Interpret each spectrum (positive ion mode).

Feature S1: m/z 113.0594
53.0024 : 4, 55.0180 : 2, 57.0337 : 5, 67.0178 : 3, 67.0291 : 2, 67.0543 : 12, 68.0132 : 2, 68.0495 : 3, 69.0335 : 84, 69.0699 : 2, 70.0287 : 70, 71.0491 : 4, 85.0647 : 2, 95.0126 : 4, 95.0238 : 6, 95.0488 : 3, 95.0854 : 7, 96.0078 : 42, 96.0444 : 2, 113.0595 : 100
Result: C6H9O2+; most likely C6H8O2 as [M+H]+. No structure assigned. Elutes at 0.0 min.

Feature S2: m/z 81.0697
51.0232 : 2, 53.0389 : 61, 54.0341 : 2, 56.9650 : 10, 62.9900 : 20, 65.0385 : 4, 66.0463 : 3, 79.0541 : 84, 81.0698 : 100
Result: Ion formula C6H9+; adduct and structure open. Elutes at 0.0 min.

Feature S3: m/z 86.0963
56.0496 : 3 "C3H6N+ loss of C2H6", 58.0652 : 1, 68.0495 : 1, 69.0335 : 6, 69.0699 : 5 "C5H9+ loss of NH3", 71.0729 : 28, 86.0962 : 100 "C5H12N+ precursor"
Result: Ion formula C5H12N+; adduct and structure open. A better scan would help confirm this. Confidence 0.98. Elutes at 0.2 min.

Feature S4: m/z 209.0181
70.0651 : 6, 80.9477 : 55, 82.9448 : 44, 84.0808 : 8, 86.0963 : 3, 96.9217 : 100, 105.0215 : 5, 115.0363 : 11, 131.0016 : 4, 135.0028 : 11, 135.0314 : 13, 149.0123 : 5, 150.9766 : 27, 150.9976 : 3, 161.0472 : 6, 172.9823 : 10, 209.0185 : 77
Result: Ion formula probably C4H11NaO6P+. This spectrum alone may not be enough to confirm it. Much of the strong signal is not assigned to this ion. Elutes at 0.3 min.

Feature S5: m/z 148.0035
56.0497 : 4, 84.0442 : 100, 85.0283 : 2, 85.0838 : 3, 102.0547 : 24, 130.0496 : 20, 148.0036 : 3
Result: Ion formula C2H7NNaO3S+; adduct and structure open. Another ion of the same compound would help confirm this. Much of the strong signal is not assigned to this ion. Elutes at 0.3 min.

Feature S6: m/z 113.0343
67.0542 : 1, 68.0494 : 1, 69.0335 : 7, 70.0287 : 39 "C3H4NO+ loss of HNCO", 70.0650 : 3, 95.0238 : 3 "C4H3N2O+ loss of H2O", 96.0078 : 25 "C4H2NO2+ loss of NH3", 96.0442 : 3, 96.0634 : 4, 113.0343 : 100 "C4H5N2O2+ precursor"
Result: Tentatively Uracil, O=c1cc[nH]c(=O)[nH]1 or a related isomer (C4H4N2O2, [M+H]+). Confidence 0.58. Elutes at 0.4 min.
Candidates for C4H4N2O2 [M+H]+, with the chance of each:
  Uracil, O=c1cc[nH]c(=O)[nH]1, p=40%
  something else, p=60%

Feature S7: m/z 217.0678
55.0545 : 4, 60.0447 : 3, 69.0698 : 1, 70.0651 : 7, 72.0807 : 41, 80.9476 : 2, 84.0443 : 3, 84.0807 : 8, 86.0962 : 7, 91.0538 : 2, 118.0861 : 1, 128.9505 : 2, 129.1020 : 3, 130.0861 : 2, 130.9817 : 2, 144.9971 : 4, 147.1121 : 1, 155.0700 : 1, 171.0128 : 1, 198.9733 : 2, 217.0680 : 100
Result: Fragments with one fitting formula: 84.0443 C4H6NO+, 70.0651 C4H8N+, 55.0545 C4H7+. No formula scored well. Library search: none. Elutes at 0.5 min.

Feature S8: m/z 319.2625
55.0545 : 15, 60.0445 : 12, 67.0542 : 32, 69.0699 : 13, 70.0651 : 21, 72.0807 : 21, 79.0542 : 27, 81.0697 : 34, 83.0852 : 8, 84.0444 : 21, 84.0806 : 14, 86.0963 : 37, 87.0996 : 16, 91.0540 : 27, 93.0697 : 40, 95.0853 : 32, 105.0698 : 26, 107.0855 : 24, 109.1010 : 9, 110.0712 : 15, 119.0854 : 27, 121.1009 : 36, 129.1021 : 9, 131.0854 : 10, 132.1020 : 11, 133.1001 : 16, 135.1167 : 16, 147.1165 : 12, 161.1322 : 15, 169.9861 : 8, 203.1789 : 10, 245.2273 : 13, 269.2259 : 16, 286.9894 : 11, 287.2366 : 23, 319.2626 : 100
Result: Mass differences fit CH4O to 287.2366. Fragments with one fitting formula: 161.1322 C12H17+, 147.1165 C11H15+, 135.1167 C10H15+, 131.0854 C10H11+, 121.1009 C9H13+, 119.0854 C9H11+, 110.0712 C5H8N3+, 109.1010 C8H13+, 107.0855 C8H11+, 105.0698 C8H9+, 95.0853 C7H11+, 93.0697 C7H9+, 91.0540 C7H7+, 86.0963 C5H12N+, 84.0806 C5H10N+, 84.0444 C4H6NO+, 83.0852 C6H11+, 81.0697 C6H9+, 79.0542 C6H7+, 72.0807 C4H10N+, 70.0651 C4H8N+, 69.0699 C5H9+, 67.0542 C5H7+, 60.0445 C2H6NO+, 55.0545 C4H7+. No formula scored well. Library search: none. Elutes at 0.5 min.

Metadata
Organism: Mus musculus
Acquired on: Q Exactive
Sample metadata: stomach position: right; time: 89 days; method: C8 reverse phase, positive ESI, Q Exactive Plus, ddMS2; health: Chagas disease (infected); material: stomach tissue
Data set: Mice GIMap Stomach Positive
